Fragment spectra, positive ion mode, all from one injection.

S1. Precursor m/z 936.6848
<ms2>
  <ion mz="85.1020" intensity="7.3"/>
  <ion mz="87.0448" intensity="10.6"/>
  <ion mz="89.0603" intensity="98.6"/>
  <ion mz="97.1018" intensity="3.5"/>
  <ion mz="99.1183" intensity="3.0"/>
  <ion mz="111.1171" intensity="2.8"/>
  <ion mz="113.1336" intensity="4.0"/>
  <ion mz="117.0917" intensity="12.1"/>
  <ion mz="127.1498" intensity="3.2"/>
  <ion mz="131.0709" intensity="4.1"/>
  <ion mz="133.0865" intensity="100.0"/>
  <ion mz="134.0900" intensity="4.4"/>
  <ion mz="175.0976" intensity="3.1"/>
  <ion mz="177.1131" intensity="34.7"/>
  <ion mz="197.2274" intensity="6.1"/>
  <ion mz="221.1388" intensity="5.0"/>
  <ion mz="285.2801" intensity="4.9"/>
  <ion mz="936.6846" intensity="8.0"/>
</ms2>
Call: Tentatively CCCCCCCCCCCCCCOCCOCCOCCOCCOCCOCCOCCOCCOCCOCCOCCOCCOCCOCCOCCOCCO or a related isomer (C46H94O17, [M+NH4]+). Elutes at 663 s.
Structure candidates for C46H94O17 [M+NH4]+, most likely first: CCCCCCCCCCCCCCOCCOCCOCCOCCOCCOCCOCCOCCOCCOCCOCCOCCOCCOCCOCCOCCO 41%; other 59%
Assigned peaks: 936.6846: precursor; 285.2801: C18H37O2+; 221.1388: C10H21O5+; 197.2274: C14H29+; 177.1131: C8H17O4+; 133.0865: C6H13O3+; 131.0709: C6H11O3+; 117.0917: C6H13O2+; 89.0603: C4H9O2+; 87.0448: C4H7O2+; 85.1020: C6H13+

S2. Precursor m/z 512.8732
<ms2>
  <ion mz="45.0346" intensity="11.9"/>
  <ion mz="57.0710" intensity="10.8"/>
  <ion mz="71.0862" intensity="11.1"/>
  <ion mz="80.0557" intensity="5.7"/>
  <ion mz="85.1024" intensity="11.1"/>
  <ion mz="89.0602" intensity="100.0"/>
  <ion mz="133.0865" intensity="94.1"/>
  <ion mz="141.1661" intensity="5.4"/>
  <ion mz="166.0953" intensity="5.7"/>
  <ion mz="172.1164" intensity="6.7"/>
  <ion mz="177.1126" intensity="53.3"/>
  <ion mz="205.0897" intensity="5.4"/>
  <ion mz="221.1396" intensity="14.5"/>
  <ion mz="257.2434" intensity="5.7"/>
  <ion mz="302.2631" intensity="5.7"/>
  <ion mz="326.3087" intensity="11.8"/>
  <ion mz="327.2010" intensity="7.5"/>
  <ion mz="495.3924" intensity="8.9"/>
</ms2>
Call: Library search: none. Formula: undetermined. By mass alone: 133.0865 C6H13O3+, 89.0602 C4H9O2+, 71.0862 C5H11+. Elutes at 661 s.

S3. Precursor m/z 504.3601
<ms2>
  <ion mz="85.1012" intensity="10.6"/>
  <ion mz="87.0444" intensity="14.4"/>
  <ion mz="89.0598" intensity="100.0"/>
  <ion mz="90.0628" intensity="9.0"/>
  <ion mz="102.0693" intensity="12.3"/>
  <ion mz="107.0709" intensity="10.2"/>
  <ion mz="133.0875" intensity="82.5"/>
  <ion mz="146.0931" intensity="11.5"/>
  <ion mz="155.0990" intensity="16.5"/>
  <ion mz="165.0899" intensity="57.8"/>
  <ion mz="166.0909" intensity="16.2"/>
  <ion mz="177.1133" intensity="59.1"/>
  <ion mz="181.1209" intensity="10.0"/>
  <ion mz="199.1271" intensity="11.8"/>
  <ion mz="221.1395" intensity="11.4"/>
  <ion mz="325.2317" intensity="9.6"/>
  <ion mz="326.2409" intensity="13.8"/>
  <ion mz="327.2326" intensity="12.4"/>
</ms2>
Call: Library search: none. Formula: undetermined. By mass alone: 146.0931 C5H12N3O2+, 107.0709 C4H11O3+, 89.0598 C4H9O2+, 87.0444 C4H7O2+, 85.1012 C6H13+. Elutes at 661 s.

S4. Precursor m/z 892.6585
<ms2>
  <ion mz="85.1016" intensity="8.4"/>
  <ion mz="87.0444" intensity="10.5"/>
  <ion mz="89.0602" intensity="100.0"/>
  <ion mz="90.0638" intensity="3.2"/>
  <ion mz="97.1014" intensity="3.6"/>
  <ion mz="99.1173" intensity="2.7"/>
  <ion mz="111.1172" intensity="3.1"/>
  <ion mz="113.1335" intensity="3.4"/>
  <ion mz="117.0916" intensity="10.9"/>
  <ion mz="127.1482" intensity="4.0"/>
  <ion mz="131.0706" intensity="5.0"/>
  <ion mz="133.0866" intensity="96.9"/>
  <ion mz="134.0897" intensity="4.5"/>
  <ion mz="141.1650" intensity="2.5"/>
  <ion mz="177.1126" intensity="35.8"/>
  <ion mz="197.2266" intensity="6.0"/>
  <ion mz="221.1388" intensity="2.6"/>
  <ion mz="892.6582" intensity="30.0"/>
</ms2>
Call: Tentatively CCCCCCCCCCCCCCOCCOCCOCCOCCOCCOCCOCCOCCOCCOCCOCCOCCOCCOCCOCCO or a related isomer (C44H90O16, [M+NH4]+). Elutes at 663 s.
Structure candidates for C44H90O16 [M+NH4]+, most likely first: CCCCCCCCCCCCCCOCCOCCOCCOCCOCCOCCOCCOCCOCCOCCOCCOCCOCCOCCOCCO 33%; other 67%
Assigned peaks: 892.6582: precursor; 197.2266: C14H29+; 177.1126: C8H17O4+; 133.0866: C6H13O3+; 131.0706: C6H11O3+; 127.1482: C9H19+; 117.0916: C6H13O2+; 89.0602: C4H9O2+; 87.0444: C4H7O2+; 85.1016: C6H13+

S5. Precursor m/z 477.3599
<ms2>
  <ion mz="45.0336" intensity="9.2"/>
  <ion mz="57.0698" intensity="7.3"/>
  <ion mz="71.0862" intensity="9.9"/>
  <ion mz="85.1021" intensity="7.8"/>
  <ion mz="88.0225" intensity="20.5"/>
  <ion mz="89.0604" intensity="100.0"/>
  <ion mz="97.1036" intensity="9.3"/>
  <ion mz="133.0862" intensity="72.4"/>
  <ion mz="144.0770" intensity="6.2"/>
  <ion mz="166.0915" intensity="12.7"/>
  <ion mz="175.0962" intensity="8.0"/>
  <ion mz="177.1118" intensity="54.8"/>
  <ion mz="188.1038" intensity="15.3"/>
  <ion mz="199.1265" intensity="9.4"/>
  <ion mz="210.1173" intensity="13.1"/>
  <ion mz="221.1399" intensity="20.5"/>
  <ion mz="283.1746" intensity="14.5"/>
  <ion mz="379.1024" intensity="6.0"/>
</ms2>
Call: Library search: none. Formula: undetermined. By mass alone: 144.0770 C5H10N3O2+, 89.0604 C4H9O2+, 85.1021 C6H13+, 71.0862 C5H11+, 57.0698 C4H9+, 45.0336 C2H5O+. Elutes at 663 s.

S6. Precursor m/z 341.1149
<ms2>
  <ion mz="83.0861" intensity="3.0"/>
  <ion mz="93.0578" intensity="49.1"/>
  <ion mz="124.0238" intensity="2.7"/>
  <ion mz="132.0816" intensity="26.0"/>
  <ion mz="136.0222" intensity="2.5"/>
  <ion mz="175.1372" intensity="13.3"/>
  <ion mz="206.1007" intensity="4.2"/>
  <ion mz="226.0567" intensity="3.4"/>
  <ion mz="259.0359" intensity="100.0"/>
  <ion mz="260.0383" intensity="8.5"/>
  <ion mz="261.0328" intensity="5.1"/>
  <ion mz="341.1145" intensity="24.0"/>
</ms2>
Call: Likely formula C19H20N2S2 ([M+H]+, ion C19H21N2S2+). Elutes at 657 s.

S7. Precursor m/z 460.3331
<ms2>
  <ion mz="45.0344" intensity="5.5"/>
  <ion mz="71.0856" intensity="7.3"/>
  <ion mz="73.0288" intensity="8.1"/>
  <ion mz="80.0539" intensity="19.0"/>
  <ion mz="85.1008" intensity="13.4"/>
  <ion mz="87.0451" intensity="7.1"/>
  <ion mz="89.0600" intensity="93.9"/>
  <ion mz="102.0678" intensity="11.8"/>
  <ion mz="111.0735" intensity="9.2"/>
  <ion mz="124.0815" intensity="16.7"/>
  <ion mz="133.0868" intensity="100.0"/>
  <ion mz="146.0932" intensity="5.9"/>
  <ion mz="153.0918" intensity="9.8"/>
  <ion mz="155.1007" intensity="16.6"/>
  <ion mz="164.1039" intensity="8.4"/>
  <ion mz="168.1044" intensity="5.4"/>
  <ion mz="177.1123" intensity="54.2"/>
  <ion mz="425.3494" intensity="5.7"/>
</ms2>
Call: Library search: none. Formula: undetermined. By mass alone: 146.0932 C5H12N3O2+, 133.0868 C6H13O3+, 89.0600 C4H9O2+, 87.0451 C4H7O2+, 73.0288 C3H5O2+, 71.0856 C5H11+. Elutes at 662 s.

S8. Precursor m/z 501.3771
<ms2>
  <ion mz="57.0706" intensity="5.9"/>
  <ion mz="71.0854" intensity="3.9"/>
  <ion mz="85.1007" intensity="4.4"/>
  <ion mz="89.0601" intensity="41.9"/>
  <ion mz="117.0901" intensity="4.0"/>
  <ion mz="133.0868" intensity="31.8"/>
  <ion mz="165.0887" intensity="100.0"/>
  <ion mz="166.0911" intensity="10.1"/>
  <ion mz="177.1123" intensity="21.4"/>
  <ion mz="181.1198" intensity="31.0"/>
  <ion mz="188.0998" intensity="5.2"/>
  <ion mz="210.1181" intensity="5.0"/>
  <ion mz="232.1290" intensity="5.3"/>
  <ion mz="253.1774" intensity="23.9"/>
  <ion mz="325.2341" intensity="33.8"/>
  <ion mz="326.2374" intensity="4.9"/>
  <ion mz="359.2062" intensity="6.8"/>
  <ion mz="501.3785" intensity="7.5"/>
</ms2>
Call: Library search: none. Formula: undetermined. By mass alone: 133.0868 C6H13O3+, 89.0601 C4H9O2+, 57.0706 C4H9+. Elutes at 662 s.

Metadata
Species: Streptomyces sp. BRA-346
Mass spectrometer: ESI-qQTOF Impact II
Sample metadata: method: positive mode UPLC-MS/MS; treatment: procaine; extract: ethyl acetate crude extract; dose: 100 uM
Study: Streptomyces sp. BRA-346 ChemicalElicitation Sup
Keywords: Marine Bacteria, Chemical Elicitation, Epoxyketone peptides, Proteasome inhibitors, Metabolomics, NP3_MS_Workflow
